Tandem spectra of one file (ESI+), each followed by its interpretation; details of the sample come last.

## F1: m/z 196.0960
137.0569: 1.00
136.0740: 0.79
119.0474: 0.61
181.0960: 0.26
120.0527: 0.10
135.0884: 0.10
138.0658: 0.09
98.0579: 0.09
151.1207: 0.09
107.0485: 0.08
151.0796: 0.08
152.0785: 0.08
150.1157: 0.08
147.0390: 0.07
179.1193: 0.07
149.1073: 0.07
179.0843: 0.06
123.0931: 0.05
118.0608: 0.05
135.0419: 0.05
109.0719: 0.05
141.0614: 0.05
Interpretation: Fragments: 136.0740 C8H10NO+, 119.0474 C8H7O+, 107.0485 C7H7O+. Ion C10H14NO3+, likely [M+H]+ of C10H13NO3; structure open. RT = 42 s.
Ranked candidates for C10H13NO3 [M+H]+: Tyrosine methyl ester, COC(=O)C(N)Cc1ccc(O)cc1, p=0.22; CC(=O)NCC=C1C=C(O)C(=O)CC1 (in silico), p=0.03; CC(=O)NCCC1C=CC(=O)C(O)=C1 (in silico), p=0.03; not listed, p=0.72

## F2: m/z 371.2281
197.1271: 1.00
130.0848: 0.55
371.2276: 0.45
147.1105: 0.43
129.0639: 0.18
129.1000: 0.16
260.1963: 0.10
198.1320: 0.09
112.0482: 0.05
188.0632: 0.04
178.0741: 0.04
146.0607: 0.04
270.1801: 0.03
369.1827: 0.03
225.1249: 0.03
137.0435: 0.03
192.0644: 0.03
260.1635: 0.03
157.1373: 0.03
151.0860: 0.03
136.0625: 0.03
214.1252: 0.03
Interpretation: Main product ions: 197.1271 C10H17N2O2+, 147.1105 C6H15N2O2+, 130.0848 C6H12NO2+, 129.1000 C6H13N2O+, 129.0639 C5H9N2O2+. Ion C17H31N4O5+, likely [M+H]+ of C17H30N4O5; structure open. RT = 44 s.
Ranked candidates for C17H30N4O5 [M+H]+: Pyroglutamylisoleucyllysine, CCC(C)C(NC(=O)C1CCC(=O)N1)C(=O)NC(CCCCN)C(=O)O, p=0.11; PyroGlu-Leu-Lys, CC(C)CC(NC(=O)C1CCC(=O)N1)C(=O)NC(CCCCN)C(=O)O, p=0.11; not listed, p=0.78

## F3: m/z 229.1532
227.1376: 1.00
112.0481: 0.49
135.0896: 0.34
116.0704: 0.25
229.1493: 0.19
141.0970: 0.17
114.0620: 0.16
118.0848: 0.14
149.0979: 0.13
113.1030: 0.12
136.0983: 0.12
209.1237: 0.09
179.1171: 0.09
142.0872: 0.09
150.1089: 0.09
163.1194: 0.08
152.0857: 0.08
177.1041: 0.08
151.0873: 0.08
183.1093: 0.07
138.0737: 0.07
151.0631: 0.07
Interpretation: Composition C11H21N2O3+; not identified further. This scan alone may not settle the call. RT = 45 s

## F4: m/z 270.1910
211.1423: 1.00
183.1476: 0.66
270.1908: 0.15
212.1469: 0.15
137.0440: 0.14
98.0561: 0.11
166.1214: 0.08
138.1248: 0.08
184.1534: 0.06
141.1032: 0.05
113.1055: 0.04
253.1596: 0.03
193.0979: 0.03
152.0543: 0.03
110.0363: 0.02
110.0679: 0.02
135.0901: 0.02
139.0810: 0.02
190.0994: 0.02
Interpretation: Peaks explained: 211.1423 C11H19N2O2+, 183.1476 C10H19N2O+, 166.1214 C10H16NO+, 137.0440 C5H5N4O+. [M+H]+ of C12H23N5O2; a weak lead is cyclo(L-Leu-Arg), CC(C)CC1NC(=O)C(CCCNC(=N)N)NC1=O or something close to it. Class: Carboxylic acids and derivatives. RT = 48 s.
Ranked candidates for C12H23N5O2 [M+H]+: cyclo(L-Leu-Arg), CC(C)CC1NC(=O)C(CCCNC(=N)N)NC1=O, p=0.36; CCC(C)C1NC(=O)C(CCCNC(=N)N)NC1=O (in silico), p=0.08; not listed, p=0.56

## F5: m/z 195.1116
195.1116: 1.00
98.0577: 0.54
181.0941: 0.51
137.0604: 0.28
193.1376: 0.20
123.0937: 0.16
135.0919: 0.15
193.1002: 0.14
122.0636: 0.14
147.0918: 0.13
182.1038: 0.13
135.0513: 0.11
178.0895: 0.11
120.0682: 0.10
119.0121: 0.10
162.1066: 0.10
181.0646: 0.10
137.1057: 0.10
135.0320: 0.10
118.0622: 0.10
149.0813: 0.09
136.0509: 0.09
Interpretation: Best ion formula, uncertain: C10H15N2O2+. This scan alone may not settle the call. RT = 50 s

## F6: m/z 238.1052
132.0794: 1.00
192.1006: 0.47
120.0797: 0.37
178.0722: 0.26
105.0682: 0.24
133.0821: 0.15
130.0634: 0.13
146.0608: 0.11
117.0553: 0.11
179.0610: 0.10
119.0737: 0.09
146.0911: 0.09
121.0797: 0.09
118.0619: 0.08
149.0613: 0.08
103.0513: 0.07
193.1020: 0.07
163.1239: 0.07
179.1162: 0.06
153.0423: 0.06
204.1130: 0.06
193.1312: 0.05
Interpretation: Fragments: 192.1006 C11H14NO2+, 132.0794 C9H10N+. Ion C12H16NO4+, likely [M+H]+ of C12H15NO4; structure open. Class: Carboxylic acids and derivatives. RT = 51 s

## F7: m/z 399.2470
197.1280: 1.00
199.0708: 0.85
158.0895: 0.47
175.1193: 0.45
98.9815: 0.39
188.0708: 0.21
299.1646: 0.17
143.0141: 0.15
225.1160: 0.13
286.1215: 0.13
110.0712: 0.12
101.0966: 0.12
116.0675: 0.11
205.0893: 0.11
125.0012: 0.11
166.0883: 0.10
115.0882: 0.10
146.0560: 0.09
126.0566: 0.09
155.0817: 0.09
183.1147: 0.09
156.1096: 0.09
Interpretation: Main product ions: 199.0708 C6H16O5P+, 197.1280 C8H22O3P+, 183.1147 C14H15+, 155.0817 C5H16O3P+. Tentatively Tri(butoxyethyl)phosphate, CCCCOCCOP(=O)(OCCOCCCC)OCCOCCCC (C18H39O7P, [M+H]+). RT = 55 s

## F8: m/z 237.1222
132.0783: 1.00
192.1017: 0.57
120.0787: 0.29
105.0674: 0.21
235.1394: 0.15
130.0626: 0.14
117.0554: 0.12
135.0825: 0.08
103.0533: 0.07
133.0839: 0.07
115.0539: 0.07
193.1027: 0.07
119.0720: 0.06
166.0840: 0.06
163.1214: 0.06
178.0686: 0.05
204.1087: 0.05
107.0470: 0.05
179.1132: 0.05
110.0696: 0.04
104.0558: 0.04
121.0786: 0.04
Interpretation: Composition C12H17N2O3+; not identified further. This scan alone may not settle the call. RT = 60 s

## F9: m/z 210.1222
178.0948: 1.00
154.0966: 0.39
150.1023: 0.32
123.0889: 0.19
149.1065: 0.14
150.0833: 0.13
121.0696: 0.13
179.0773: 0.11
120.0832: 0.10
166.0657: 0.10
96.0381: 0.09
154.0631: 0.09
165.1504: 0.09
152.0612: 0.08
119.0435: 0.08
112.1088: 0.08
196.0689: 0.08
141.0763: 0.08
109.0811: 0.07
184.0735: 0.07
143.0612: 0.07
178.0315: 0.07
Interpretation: Fragment formulas: 178.0948 C9H12N3O+, 154.0966 C7H12N3O+, 149.1065 C9H13N2+. Best ion formula, uncertain: C10H16N3O2+. RT = 63 s

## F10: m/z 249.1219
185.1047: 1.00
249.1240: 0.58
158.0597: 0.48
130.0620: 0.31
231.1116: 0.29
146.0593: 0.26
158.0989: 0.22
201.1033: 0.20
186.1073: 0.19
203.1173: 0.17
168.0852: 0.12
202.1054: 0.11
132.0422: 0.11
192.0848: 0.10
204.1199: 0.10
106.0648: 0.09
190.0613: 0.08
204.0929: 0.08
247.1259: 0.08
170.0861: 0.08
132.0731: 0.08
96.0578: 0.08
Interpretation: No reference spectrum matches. No confident formula. Precursor loses H2O to 231.1116, CH2O2 + H2O to 185.1047. By mass alone: 106.0648 C7H8N+. RT = 63 s

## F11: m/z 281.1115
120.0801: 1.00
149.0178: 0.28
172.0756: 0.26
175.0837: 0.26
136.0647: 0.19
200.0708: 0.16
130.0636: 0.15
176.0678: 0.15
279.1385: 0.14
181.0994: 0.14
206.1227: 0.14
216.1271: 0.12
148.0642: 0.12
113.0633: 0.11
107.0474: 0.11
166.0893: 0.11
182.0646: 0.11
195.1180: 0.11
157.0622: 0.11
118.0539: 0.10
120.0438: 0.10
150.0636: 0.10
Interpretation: Composition C13H17N2O5+; not identified further. This scan alone may not settle the call. RT = 64 s

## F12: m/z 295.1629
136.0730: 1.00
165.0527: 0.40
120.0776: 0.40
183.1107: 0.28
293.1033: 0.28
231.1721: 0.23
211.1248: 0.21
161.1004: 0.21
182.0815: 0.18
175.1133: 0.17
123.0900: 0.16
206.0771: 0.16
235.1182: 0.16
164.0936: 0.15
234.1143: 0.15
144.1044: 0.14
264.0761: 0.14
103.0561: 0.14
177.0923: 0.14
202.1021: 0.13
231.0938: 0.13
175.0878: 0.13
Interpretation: Best ion formula, uncertain: C15H23N2O4+. This scan alone may not settle the call. RT = 84 s

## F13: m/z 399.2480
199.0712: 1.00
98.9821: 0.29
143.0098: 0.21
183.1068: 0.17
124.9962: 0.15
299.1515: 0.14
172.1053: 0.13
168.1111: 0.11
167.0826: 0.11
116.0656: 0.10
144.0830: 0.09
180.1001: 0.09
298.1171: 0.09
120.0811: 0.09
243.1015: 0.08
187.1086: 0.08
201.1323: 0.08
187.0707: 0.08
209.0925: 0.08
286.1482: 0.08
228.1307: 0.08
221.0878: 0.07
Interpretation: Fragments: 199.0712 C6H16O5P+, 167.0826 C6H16O3P+, 143.0098 C2H8O5P+. Tentatively Tri(butoxyethyl)phosphate, CCCCOCCOP(=O)(OCCOCCCC)OCCOCCCC (C18H39O7P, [M+H]+). Class: Organic phosphoric acids and derivatives. RT = 87 s.
Ranked candidates for C18H39O7P [M+H]+: Tri(butoxyethyl)phosphate, CCCCOCCOP(=O)(OCCOCCCC)OCCOCCCC, p=0.56; tris[1-(2-methylpropoxy)ethyl] phosphate, CC(C)COC(C)OP(=O)(OC(C)OCC(C)C)OC(C)OCC(C)C, p=0.05; not listed, p=0.39

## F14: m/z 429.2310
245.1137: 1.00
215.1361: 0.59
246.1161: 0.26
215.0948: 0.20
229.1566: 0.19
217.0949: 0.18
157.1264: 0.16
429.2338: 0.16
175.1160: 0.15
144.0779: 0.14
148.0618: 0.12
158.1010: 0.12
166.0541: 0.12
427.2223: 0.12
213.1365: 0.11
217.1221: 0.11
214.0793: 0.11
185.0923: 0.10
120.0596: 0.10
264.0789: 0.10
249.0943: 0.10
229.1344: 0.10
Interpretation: Best ion formula, uncertain: C19H33N4O7+. This scan alone may not settle the call. RT = 89 s

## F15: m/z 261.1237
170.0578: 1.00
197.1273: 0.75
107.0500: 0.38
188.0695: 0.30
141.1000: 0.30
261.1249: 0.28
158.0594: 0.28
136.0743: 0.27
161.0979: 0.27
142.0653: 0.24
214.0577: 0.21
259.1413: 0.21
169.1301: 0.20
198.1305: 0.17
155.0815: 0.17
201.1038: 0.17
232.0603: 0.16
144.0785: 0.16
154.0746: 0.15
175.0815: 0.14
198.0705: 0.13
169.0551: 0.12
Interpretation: Best ion formula, uncertain: C14H17N2O3+. The call may need more than this one scan. RT = 91 s

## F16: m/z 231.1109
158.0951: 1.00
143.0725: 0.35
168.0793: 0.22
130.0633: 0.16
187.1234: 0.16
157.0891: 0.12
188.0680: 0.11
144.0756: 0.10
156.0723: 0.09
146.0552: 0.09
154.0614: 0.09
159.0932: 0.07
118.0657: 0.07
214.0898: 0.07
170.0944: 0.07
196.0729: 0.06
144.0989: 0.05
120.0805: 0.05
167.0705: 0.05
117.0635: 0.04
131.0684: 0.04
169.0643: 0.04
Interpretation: Fragments: 168.0793 C12H10N+, 158.0951 C11H12N+, 130.0633 C9H8N+. Tentatively Tetrahydroharman-3-carboxylic acid, CC1NC(C(=O)O)Cc2c1[nH]c1ccccc21 (C13H14N2O2, [M+H]+). Class: Harmala alkaloids. RT = 113 s.
Ranked candidates for C13H14N2O2 [M+H]+: Tetrahydroharman-3-carboxylic acid, CC1NC(C(=O)O)Cc2c1[nH]c1ccccc21, p=0.70; CC1c2c([nH]c3ccccc23)CNC1C(=O)O, p=0.04; not listed, p=0.26

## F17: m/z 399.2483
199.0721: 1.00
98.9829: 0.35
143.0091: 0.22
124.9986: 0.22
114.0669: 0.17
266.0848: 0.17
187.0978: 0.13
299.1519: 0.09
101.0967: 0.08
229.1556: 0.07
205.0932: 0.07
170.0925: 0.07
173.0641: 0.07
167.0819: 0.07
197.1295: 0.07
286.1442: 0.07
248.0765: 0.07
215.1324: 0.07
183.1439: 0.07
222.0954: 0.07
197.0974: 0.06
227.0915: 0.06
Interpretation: Assigned ions: 199.0721 C6H16O5P+, 98.9829 H4O4P+. Tentatively Tri(butoxyethyl)phosphate, CCCCOCCOP(=O)(OCCOCCCC)OCCOCCCC (C18H39O7P, [M+H]+). Class: Organic phosphoric acids and derivatives. RT = 118 s.
Ranked candidates for C18H39O7P [M+H]+: Tri(butoxyethyl)phosphate, CCCCOCCOP(=O)(OCCOCCCC)OCCOCCCC, p=0.56; tris[1-(2-methylpropoxy)ethyl] phosphate, CC(C)COC(C)OP(=O)(OC(C)OCC(C)C)OC(C)OCC(C)C, p=0.06; tris(pentoxymethyl) phosphate, CCCCCOCOP(=O)(OCOCCCCC)OCOCCCCC, p=0.03; not listed, p=0.35

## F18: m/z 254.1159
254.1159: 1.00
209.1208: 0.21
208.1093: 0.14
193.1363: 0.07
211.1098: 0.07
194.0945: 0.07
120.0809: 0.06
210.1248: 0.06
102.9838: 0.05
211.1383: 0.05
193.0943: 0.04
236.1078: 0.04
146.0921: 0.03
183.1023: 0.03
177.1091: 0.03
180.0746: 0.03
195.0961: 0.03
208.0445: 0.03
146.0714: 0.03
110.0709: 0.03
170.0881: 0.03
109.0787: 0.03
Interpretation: Fragment formulas: 211.1098 C15H15O+, 208.1093 C15H14N+. Ion C16H16NO2+, likely [M+H]+ of C16H15NO2; structure open. RT = 130 s

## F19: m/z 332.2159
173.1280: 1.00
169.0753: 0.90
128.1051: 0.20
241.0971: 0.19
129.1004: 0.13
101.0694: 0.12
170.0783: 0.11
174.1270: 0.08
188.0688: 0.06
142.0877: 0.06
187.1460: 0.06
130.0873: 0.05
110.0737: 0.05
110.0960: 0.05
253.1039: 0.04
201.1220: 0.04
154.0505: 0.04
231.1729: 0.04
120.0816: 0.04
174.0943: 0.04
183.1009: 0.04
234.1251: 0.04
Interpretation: Fragments: 173.1280 C8H17N2O2+, 169.0753 C11H9N2+, 129.1004 C6H13N2O+, 128.1051 C7H14NO+. Best ion formula, uncertain: C15H30N3O5+. RT = 135 s.
Ranked candidates for C15H29N3O5 [M+H]+: Thr-Val-Leu, CC(C)CC(NC(=O)C(NC(=O)C(N)C(C)O)C(C)C)C(=O)O, p=0.14; Ser-Ile-Ile, CCC(C)C(NC(=O)C(NC(=O)C(N)CO)C(C)CC)C(=O)O, p=0.06; Thr-Val-Ile, CCC(C)C(NC(=O)C(NC(=O)C(N)C(C)O)C(C)C)C(=O)O, p=0.05; Ser-Leu-Leu, CC(C)CC(NC(=O)C(CC(C)C)NC(=O)C(N)CO)C(=O)O, p=0.04; not listed, p=0.71

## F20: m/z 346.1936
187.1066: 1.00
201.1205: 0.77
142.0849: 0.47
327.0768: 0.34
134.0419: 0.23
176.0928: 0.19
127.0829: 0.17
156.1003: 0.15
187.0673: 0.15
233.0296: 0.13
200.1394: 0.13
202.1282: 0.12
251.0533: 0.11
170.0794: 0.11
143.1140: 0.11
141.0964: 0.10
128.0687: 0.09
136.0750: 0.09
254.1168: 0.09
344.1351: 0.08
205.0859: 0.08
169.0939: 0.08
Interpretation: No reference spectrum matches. No confident formula. Precursor loses C8H13NO5 to 143.1140. By mass alone: 136.0750 C8H10NO+. RT = 138 s

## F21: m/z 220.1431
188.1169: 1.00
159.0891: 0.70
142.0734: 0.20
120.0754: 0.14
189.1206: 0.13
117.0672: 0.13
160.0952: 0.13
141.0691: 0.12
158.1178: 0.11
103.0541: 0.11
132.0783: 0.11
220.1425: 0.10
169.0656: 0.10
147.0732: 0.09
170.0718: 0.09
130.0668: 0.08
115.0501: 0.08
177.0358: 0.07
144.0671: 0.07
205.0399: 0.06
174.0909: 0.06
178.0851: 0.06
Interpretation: Main product ions: 188.1169 C11H14N3+, 174.0909 C11H12NO+, 141.0691 C11H9+, 103.0541 C8H7+. Ion C12H18N3O+, likely [M+H]+ of C12H17N3O; structure open. Some main peaks are unassigned, so the spectrum may be mixed. RT = 142 s

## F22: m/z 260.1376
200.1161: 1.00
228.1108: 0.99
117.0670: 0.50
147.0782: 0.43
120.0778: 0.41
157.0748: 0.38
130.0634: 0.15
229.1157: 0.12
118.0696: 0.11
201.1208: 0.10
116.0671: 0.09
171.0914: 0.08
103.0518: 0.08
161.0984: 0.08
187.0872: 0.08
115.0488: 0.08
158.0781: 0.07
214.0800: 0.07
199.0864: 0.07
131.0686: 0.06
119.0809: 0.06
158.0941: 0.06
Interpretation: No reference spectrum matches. No confident formula. Precursor loses CH4O to 228.1108, C2H4O2 to 200.1161. By mass alone: 157.0748 C10H9N2+, 130.0634 C9H8N+, 115.0488 C4H7N2O2+. RT = 147 s

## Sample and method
Source given for the study: animalia
Mass spectrometer: maXis
Preparation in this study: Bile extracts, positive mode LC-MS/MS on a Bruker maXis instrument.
This injection: material: bile; method: positive mode LC-MS/MS, maXis
Study: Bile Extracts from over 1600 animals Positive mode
